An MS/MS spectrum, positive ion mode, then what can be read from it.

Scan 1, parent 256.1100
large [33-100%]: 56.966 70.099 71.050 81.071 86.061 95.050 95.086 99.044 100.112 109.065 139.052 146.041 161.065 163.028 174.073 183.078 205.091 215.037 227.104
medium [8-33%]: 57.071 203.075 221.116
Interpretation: By mass alone: 100.112 C6H14N+, 95.086 C7H11+, 86.061 C4H8NO+, 81.071 C6H9+, 71.050 C4H7O+, 57.071 C4H9+. Elutes at 179 s.

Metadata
Source given for the study: chemicals
Acquired on: Q Exactive Plus
Time: 45 min
Material: carnitine
Setting: Floor surface
Dose: 50 uM
Study: Swabbing Project Massive Documents data
Tags: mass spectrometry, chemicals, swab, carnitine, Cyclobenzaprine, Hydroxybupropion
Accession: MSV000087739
